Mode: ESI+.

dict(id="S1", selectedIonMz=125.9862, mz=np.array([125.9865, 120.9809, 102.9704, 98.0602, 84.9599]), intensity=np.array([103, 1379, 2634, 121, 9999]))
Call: Probably not a sample metabolite as such: calcium adduct ion, CaC3H4NO2+. Estimated probability 0.65. RT = 277 s

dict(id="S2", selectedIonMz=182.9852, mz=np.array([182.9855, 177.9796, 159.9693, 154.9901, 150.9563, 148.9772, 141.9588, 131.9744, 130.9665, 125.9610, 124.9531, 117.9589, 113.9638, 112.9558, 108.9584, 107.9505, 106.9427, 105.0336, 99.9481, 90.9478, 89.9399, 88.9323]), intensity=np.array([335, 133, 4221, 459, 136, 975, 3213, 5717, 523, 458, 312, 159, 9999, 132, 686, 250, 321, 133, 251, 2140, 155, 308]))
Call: Probably not a sample metabolite as such: iron adduct ion, FeC5H7N2O2+. Estimated probability 0.91. RT = 281 s

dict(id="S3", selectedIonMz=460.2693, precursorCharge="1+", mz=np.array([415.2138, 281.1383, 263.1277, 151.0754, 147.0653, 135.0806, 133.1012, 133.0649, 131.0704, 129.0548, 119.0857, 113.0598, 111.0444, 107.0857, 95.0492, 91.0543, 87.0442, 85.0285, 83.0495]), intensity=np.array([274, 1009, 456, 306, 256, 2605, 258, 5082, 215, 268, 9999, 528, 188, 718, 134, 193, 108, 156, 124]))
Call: C26H38NO6+; most likely C26H34O6 as [M+NH4]+. No structure assigned. This scan alone may not settle the call. Estimated probability 0.76. RT = 283 s.
Peaks: 281.1383 = C15H21O5+ | 263.1277 = C15H19O4+ | 135.0806 = C9H11O+ | 133.0649 = C9H9O+ | 119.0857 = C9H11+ | 113.0598 = C6H9O2+ | 107.0857 = C8H11+

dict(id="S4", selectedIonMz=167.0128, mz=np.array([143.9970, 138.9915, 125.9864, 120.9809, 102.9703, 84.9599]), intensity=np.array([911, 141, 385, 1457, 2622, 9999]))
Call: Reads as inorganic or metal-containing ion. Estimated probability 0.80. RT = 284 s

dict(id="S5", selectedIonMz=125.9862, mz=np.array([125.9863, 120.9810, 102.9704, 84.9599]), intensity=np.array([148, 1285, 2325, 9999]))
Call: Probably not a sample metabolite as such: calcium adduct ion, CaC3H4NO2+. Estimated probability 0.65. RT = 284 s

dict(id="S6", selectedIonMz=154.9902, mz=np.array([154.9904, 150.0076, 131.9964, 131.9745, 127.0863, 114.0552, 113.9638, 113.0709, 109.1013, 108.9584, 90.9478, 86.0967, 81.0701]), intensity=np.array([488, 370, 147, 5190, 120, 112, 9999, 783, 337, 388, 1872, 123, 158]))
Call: Reads as inorganic or metal-containing ion. Estimated probability 0.80. RT = 289 s

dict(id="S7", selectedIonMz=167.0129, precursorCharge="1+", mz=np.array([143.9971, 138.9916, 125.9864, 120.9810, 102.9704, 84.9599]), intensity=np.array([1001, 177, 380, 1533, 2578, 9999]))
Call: Reads as inorganic or metal-containing ion. Estimated probability 0.80. RT = 289 s

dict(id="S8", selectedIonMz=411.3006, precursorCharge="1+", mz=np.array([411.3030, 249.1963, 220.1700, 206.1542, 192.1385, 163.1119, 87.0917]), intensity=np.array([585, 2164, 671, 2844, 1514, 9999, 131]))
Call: [M+H]+ of C26H38N2O2; a weak lead is Cc1cc(CN2CCCN(Cc3cc(C)cc(C(C)C)c3O)C2)c(O)c(C(C)C)c1 or something close to it. Estimated probability 0.51. RT = 290 s.
Structure candidates for C26H38N2O2 [M+H]+, most likely first: 0.34 Cc1cc(CN2CCCN(Cc3cc(C)cc(C(C)C)c3O)C2)c(O)c(C(C)C)c1 | 0.17 CC(C)(C)c1ccc(O)c(CN2CCCN(Cc3cc(C(C)(C)C)ccc3O)C2)c1 | 0.07 Cc1c(C)c(CN2CCCN(Cc3c(C)c(C)c(O)c(C)c3C)C2)c(C)c(C)c1O | 0.05 Cc1cc(CN2CCCN(Cc3cc(C)c(O)c(C(C)C)c3)C2)cc(C(C)C)c1O | 0.37 none of these
Peaks: 411.3030 = C26H39N2O2+ precursor | 249.1963 = C15H25N2O+ | 220.1700 = C14H22NO+ | 206.1542 = C13H20NO+ | 192.1385 = C12H18NO+ | 163.1119 = C11H15O+

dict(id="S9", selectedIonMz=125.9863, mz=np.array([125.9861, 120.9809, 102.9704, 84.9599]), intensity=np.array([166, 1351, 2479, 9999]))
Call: Probably not a sample metabolite as such: calcium adduct ion, CaC3H4NO2+. Estimated probability 0.65. RT = 291 s

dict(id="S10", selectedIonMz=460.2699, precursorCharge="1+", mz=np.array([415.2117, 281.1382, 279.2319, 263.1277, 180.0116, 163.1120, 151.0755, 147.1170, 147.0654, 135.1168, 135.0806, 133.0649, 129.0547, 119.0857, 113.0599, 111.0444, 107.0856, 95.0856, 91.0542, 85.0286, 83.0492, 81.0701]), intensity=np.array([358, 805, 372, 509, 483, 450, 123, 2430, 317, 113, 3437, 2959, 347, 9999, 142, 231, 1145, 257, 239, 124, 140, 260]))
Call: Ion formula probably C26H38NO6+. This scan alone may not settle the call. Estimated probability 0.79. RT = 293 s.
Peaks: 281.1382 = C15H21O5+ | 263.1277 = C15H19O4+ | 163.1120 = C11H15O+ | 147.1170 = C11H15+ | 135.0806 = C9H11O+ | 133.0649 = C9H9O+ | 119.0857 = C9H11+ | 107.0856 = C8H11+

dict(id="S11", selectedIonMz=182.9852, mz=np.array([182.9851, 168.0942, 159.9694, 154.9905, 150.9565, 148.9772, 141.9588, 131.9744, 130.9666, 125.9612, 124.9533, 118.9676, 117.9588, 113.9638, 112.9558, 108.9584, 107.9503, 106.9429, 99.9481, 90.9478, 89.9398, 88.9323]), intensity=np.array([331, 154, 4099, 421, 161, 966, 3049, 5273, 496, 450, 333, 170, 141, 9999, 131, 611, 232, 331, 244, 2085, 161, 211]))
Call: Probably not a sample metabolite as such: iron adduct ion, FeC5H7N2O2+. Estimated probability 0.91. RT = 294 s

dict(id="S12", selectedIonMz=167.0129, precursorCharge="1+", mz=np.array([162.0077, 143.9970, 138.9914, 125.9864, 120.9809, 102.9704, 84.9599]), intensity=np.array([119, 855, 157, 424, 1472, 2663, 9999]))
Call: Reads as inorganic or metal-containing ion. Estimated probability 0.80. RT = 295 s

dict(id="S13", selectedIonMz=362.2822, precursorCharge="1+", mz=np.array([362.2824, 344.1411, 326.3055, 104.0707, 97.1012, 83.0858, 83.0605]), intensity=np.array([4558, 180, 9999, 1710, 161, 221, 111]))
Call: Ion formula probably C20H41ClNO2+. Estimated probability 0.62. RT = 297 s.
Structure candidates for C20H40ClNO2 [M+H]+, most likely first: 0.15 CCCCCCCCCCCCCCC(Cl)C[N+](C)(C)CC(=O)[O-] (in silico) | 0.85 none of these
Peaks: 362.2824 = C20H41ClNO2+ precursor | 326.3055 = C20H40NO2+ loss of HCl | 104.0707 = C4H10NO2+

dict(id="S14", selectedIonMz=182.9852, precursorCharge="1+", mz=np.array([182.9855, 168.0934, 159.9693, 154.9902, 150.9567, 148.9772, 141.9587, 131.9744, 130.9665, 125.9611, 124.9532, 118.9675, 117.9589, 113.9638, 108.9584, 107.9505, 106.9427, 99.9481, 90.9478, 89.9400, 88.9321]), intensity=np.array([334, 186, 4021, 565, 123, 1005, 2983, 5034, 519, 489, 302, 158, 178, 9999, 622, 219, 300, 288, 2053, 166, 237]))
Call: Probably not a sample metabolite as such: iron adduct ion, FeC5H7N2O2+. Estimated probability 0.91. RT = 300 s

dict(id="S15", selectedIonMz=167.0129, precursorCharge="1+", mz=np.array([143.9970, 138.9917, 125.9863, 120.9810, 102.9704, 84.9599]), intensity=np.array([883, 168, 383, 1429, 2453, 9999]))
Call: Reads as inorganic or metal-containing ion. Estimated probability 0.80. RT = 301 s

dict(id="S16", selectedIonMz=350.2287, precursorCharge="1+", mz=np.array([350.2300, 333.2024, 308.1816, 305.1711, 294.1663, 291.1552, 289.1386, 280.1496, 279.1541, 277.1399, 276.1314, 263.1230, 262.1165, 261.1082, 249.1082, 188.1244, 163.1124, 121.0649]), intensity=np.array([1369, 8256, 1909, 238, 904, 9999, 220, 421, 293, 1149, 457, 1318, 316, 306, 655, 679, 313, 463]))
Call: Ion formula probably C18H33NNaO4+. This ion alone may not settle the call. RT = 302 s

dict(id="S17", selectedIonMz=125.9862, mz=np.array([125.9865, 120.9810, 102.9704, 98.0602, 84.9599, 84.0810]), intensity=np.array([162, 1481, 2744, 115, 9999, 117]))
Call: Probably not a sample metabolite as such: calcium adduct ion, CaC3H4NO2+. Estimated probability 0.65. RT = 304 s

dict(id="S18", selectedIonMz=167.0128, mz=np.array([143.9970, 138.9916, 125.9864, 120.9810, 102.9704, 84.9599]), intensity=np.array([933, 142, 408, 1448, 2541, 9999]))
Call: Reads as inorganic or metal-containing ion. Estimated probability 0.80. RT = 307 s

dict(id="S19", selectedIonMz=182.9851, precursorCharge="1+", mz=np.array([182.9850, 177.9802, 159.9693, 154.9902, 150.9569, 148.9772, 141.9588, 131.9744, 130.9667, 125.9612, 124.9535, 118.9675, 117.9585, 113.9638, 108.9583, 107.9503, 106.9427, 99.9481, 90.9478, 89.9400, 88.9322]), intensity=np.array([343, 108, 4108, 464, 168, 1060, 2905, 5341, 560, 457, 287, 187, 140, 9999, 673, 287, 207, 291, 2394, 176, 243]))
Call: Probably not a sample metabolite as such: iron adduct ion, FeC5H7N2O2+. Estimated probability 0.91. RT = 309 s

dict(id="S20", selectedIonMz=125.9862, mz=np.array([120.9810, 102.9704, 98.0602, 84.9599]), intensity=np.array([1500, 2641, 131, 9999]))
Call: Probably not a sample metabolite as such: calcium adduct ion, CaC3H4NO2+. Estimated probability 0.65. RT = 309 s

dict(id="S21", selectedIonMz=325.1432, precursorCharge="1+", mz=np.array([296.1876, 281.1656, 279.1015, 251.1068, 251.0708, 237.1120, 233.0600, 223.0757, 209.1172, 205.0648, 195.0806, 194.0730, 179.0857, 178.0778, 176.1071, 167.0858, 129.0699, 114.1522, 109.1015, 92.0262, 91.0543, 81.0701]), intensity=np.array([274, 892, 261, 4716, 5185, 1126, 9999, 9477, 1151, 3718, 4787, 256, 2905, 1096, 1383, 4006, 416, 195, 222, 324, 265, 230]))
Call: C20H21O4+; most likely C20H20O4 as [M+H]+. No structure assigned. Estimated probability 0.96. RT = 311 s.
Structure candidates for C20H20O4 [M+H]+, most likely first: 0.34 diethyl (E)-2,3-diphenylbut-2-enedioate, CCOC(=O)C(=C(C(=O)OCC)c1ccccc1)c1ccccc1 | 0.66 none of these
Peaks: 251.1068 = C17H15O2+ loss of C3H6O2 | 251.0708 = C16H11O3+ loss of C4H10O | 237.1120 = C13H17O4+ loss of C7H4 | 223.0757 = C15H11O2+ | 209.1172 = C12H17O3+ | 205.0648 = C15H9O+ | 195.0806 = C14H11O+ | 179.0857 = C14H11+ | 178.0778 = C14H10+• | 167.0858 = C13H11+ | 129.0699 = C10H9+

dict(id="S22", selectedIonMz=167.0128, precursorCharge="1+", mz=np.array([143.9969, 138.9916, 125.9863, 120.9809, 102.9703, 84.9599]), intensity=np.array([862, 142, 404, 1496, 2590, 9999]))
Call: Reads as inorganic or metal-containing ion. Estimated probability 0.80. RT = 313 s

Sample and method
Source: Homo sapiens
Acquired on: Q Exactive
Study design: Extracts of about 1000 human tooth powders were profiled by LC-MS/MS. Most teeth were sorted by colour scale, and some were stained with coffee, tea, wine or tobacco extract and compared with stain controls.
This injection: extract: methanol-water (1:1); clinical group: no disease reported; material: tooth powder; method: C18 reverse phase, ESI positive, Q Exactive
Project: phase2 1000 teeth
